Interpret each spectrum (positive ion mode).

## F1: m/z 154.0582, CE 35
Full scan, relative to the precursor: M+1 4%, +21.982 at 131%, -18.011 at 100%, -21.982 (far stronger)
79.908:3 108.044:5 136.047:100[C4H7N3NaO+] 140.057:4
Interpretation: C4H9N3NaO2+; most likely C4H9N3O2 as [M+Na]+. No structure assigned. Likely class: Carboxylic acids and derivatives. Estimated probability 0.71. RT 9.8 min.
Candidates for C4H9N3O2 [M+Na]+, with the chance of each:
  36% Creatine, CN(CC(=O)O)C(=N)N
  64% not listed

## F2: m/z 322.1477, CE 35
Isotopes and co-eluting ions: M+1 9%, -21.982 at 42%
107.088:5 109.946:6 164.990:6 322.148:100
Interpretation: Ion formula probably C12H21N5NaO4+. A better scan would help confirm this. RT 9.8 min.

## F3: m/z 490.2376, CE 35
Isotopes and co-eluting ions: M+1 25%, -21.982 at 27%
120.077:4[C6H11NNa+] 133.086:5[C6H13O3+] 140.901:4 149.024:4 235.887:4 276.911:5 286.139:4 391.169:6 391.961:5 418.141:5[C15H21N7NaO6+] 490.238:100[C20H33N7NaO6+ (precursor)]
Interpretation: Ion formula probably C20H33N7NaO6+. Another ion of the same compound would help confirm this. Estimated probability 0.51. RT 9.8 min.

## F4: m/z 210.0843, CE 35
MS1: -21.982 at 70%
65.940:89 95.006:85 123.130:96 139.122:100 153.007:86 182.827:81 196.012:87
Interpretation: The ion is C7H13N3NaO3+. Another ion of the same compound would help confirm this. Some main peaks are unassigned, so the spectrum may be mixed. RT 9.8 min.

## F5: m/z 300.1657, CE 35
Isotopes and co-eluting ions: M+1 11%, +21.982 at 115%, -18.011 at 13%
61.042:21 67.026:24 70.065:99[C4H8N+] 89.059:100[C4H9O2+] 119.900:25 127.086:76[C6H11N2O+] 133.085:45[C6H13O3+] 155.081:69[C7H11N2O2+] 158.200:22 173.830:22 197.839:24 245.981:22 258.245:26 283.174:41
Interpretation: C12H22N5O4+; most likely C12H21N5O4 as [M+H]+. No structure assigned. Likely class: Polypeptides. A better scan would help confirm this. Estimated probability 0.92. RT 9.9 min.
Candidates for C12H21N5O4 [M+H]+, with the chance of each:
  19% CC(NC(=O)C1CCCN1C(=O)CN)C(=O)NCC(N)=O (in silico)
  81% not listed

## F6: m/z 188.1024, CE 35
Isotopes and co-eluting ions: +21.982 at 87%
53.393:18 57.901:14 77.638:16 86.060:100[C4H8NO+] 139.118:14 173.458:31
Interpretation: C7H14N3O3+; most likely C7H13N3O3 as [M+H]+. No structure assigned. Likely class: Carboxylic acids and derivatives. Estimated probability 0.86. RT 9.9 min.

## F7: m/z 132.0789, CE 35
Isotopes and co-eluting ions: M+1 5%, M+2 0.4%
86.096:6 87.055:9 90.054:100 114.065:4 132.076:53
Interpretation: No confident formula. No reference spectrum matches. RT 9.9 min.

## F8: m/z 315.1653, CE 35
70.065:100[C4H8N+] 127.086:32[C6H11N2O+] 145.112:26 177.039:24 187.107:69[C8H15N2O3+]
Interpretation: Ion formula probably C13H23N4O5+. Estimated probability 0.54. RT 9.9 min.
Candidates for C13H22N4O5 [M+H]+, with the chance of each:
  33% Gln-Pro-Ala, CC(NC(=O)C1CCCN1C(=O)C(N)CCC(N)=O)C(=O)O
  3% CC(NC(=O)C1CCCN1C(=O)C(C)NC(=O)CN)C(=O)O
  64% not listed

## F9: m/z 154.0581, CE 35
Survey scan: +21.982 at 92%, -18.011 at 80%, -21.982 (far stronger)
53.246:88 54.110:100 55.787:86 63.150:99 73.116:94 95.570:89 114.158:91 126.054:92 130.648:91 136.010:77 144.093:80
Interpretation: The ion is C4H9N3NaO2+. Another ion of the same compound would help confirm this. Some main peaks are unassigned, so the spectrum may be mixed. RT 9.9 min.

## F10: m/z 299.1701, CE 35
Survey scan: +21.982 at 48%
70.065:98[C4H8N+] 79.876:27 90.880:25 127.086:100[C6H11N2O+] 155.081:40[C7H11N2O2+] 251.282:31 261.928:29 266.788:29
Interpretation: Ion formula probably C13H23N4O4+. A better scan would help confirm this. Estimated probability 0.77. RT 9.9 min.

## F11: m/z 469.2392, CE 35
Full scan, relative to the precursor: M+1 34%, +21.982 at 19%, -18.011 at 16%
70.065:73[C4H8N+] 76.000:26 89.059:39[C4H9O2+] 127.086:40[C6H11N2O+] 141.101:42[C7H13N2O+] 202.041:32 226.118:60[C10H16N3O3+] 244.128:45[C10H18N3O4+] 287.697:32 306.236:36 469.240:100[C20H33N6O7+ (precursor)]
Interpretation: C20H33N6O7+; most likely C20H32N6O7 as [M+H]+. No structure assigned. A better scan would help confirm this. Estimated probability 0.76. RT 9.9 min.

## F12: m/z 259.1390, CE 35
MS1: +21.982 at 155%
58.891:30 74.063:33 86.060:100[C4H8NO+] 171.076:73[C7H11N2O3+] 181.147:34 242.110:31
Interpretation: Ion formula probably C10H19N4O4+. Estimated probability 0.68. RT 9.9 min.

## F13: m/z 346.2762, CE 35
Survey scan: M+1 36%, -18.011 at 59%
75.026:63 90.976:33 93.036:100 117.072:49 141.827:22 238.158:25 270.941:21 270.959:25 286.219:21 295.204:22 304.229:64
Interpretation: Losses from the precursor: C3H6 to 304.229. Candidate ion formulas, none certain: C19H40NO2S+ (56% of fragment height). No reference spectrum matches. RT 9.9 min.

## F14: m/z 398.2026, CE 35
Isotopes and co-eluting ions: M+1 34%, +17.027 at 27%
70.024:35 70.065:100[C4H8N+] 71.085:43[C5H11+] 116.070:76[C5H10NO2+] 124.911:44 127.086:76[C6H11N2O+] 152.965:40 155.080:89[C7H11N2O2+] 173.091:60[C7H13N2O3+] 226.119:37[C12H18O4+•] 230.937:39 242.780:41 250.865:45 302.910:36 361.418:36 379.247:39 398.202:76[C17H28N5O6+ (precursor)]
Interpretation: Ion formula probably C17H28N5O6+. Estimated probability 0.51. RT 10.0 min.
Candidates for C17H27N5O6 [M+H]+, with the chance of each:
  34% CC(NC(=O)C1CCCN1C(=O)CN)C(=O)NCC(=O)N1CCCC1C(=O)O
  66% not listed

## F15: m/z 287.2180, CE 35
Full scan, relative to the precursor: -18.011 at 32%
58.065:14[C3H8N+] 59.073:13 70.065:94[C4H8N+] 112.086:30[C5H10N3+] 133.926:12 169.108:14[C7H13N4O+] 175.189:14 270.191:18[C12H24N5O2+] 287.218:100[C12H27N6O2+ (precursor)]
Interpretation: C12H27N6O2+; most likely C12H26N6O2 as [M+H]+. No structure assigned. Likely class: Carboxylic acids and derivatives. Estimated probability 0.90. RT 10.0 min.
Candidates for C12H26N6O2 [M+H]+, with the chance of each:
  13% CC(C)CNC(=O)CNC(=O)C(N)CCCN=C(N)N (in silico)
  87% not listed

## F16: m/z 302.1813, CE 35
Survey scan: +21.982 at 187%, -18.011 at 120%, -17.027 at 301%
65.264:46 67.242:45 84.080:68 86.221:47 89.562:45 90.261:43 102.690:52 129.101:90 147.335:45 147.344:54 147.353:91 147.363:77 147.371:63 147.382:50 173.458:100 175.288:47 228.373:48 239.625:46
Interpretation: The ion is C12H24N5O4+. Another ion of the same compound would help confirm this. Some main peaks are unassigned, so the spectrum may be mixed. RT 10.0 min.

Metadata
Species: Homo sapiens
Mass spectrometer: Obitrap ID-X Tribrid
Clinical group: deceased body donor
Method: HILIC, positive ESI, metabolomics
Time: 2-10 days (fresh, pre-placement)
Decomposition stage: Fresh
Material: tibial bone
Study: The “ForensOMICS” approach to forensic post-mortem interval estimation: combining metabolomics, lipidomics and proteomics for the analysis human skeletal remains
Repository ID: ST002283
